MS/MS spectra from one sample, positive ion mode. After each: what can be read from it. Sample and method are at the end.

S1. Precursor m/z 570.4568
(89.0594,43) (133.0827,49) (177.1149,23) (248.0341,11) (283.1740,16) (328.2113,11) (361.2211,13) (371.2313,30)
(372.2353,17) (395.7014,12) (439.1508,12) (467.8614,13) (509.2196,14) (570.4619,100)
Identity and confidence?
By mass alone: 89.0594 C4H9O2+. Often a marker: 89.0594 (polyethylene glycol unit); isomers are possible. No confident formula. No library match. Retention 8.8 min.

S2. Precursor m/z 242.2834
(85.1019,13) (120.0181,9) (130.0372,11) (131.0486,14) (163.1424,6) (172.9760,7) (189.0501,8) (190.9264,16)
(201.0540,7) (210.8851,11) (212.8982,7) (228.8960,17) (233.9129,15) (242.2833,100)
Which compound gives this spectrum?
Best ion formula, uncertain: C16H36N+. This scan alone may not settle the call. Retention 12.0 min.

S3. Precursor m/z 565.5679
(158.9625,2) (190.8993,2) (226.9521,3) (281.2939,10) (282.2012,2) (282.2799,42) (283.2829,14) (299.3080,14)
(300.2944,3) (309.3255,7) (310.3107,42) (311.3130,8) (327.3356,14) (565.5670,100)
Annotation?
[M+H]+ of C36H72N2O2; probably N-[2-(hexadecanoylamino)ethyl]octadecanamide, CCCCCCCCCCCCCCCCCC(=O)NCCNC(=O)CCCCCCCCCCCCCCC or a near isomer. This scan alone may not settle the call. Retention 13.1 min.
Structure candidates for C36H72N2O2 [M+H]+, most likely first: 74% N-[2-(hexadecanoylamino)ethyl]octadecanamide, CCCCCCCCCCCCCCCCCC(=O)NCCNC(=O)CCCCCCCCCCCCCCC | 26% none of these
Peak formulas, by exact mass: 565.5670: C36H73N2O2+ (precursor) | 327.3356: C20H43N2O+ | 310.3107: C20H40NO+ | 309.3255: C20H41N2+ | 282.2799: C18H36NO+ | 281.2939: C18H37N2+

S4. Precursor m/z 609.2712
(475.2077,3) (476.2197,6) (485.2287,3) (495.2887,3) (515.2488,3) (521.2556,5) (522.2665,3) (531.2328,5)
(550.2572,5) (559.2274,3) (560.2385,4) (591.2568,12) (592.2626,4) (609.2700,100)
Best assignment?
Best ion formula, uncertain: C35H37N4O6+. Retention 9.7 min.
Peak formulas, by exact mass: 609.2700: C35H37N4O6+ (precursor) | 591.2568: C35H35N4O5+ (H2O lost) | 522.2665: C34H36NO4+ (CHN3O2 lost) | 521.2556: C32H33N4O3+ (C3H4O3 lost) | 515.2488: C31H35N2O5+ (C4H2N2O lost) | 475.2077: C29H31O6+ (C6H6N4 lost)

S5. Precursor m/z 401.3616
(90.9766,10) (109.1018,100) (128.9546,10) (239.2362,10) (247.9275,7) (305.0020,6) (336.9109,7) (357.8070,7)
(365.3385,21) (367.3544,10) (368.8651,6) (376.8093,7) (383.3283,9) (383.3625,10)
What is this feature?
Best ion formula, uncertain: C24H49O4+. Retention 10.5 min.
Peak formulas, by exact mass: 365.3385: C24H45O2+ (2 H2O lost) | 239.2362: C16H31O+ (C8H18O3 lost) | 109.1018: C8H13+

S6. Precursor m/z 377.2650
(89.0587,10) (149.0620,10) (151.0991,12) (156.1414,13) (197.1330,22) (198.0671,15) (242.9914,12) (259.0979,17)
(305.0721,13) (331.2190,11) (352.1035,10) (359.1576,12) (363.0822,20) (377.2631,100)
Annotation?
Composition C21H38NaO4+; not identified further. This ion alone may not settle the call. Retention 8.9 min.

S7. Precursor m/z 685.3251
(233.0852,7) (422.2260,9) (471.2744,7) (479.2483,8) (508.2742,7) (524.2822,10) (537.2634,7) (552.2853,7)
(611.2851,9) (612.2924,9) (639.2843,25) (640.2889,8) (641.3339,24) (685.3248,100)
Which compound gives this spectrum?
Losses from the precursor: CO2 to 641.3339, C2H6O to 639.2843. No confident formula. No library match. Retention 11.2 min.

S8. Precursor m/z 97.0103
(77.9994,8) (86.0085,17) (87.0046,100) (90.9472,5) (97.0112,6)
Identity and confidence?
Best ion formula, uncertain: C2H3F2O2+. This scan alone may not settle the call. Some main peaks are unassigned, so the spectrum may be mixed. Retention 15.0 min.

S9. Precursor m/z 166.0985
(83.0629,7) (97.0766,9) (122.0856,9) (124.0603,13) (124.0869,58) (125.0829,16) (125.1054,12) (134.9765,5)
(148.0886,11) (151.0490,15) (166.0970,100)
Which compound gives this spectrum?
C8H12N3O+; most likely C8H11N3O as [M+H]+. No structure assigned. This scan alone may not settle the call. Retention 12.5 min.
Peak formulas, by exact mass: 166.0970: C8H12N3O+ (precursor) | 124.0869: C6H10N3+ (C2H2O lost) | 97.0766: C5H9N2+ (C3H3NO lost)

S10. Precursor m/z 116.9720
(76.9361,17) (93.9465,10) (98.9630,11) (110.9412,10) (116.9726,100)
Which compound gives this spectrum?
Best ion formula, uncertain: C2H3ClNaO2+. Retention 13.4 min.

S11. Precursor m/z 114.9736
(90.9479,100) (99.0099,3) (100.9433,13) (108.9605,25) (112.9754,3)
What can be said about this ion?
Reads as inorganic or metal-containing ion. Retention 15.0 min.

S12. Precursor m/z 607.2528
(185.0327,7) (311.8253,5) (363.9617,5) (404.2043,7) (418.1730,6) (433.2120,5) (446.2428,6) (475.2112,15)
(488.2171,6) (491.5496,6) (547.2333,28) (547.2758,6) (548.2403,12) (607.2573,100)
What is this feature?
Losses from the precursor: C2H4O2 to 547.2333, C5H8O4 to 475.2112. No confident formula. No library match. Retention 9.5 min.

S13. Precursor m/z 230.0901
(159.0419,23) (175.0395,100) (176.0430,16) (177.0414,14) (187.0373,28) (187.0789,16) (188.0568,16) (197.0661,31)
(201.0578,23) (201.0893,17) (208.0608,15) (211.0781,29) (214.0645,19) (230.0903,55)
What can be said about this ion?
Best ion formula, uncertain: C14H13O3+. The selected precursor is its M+1 isotope peak. Retention 9.0 min.

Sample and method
Species: Citrus sinensis
Instrument: maXis 4G
Preparation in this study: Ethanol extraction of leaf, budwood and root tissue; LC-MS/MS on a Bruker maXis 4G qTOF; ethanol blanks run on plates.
This injection: health: Sick; extract: ethanol; material: Budwood; genotype: rootstock Swingle; setting: orchard grove; strain: Hamlin scion; disease rating: 3
Study: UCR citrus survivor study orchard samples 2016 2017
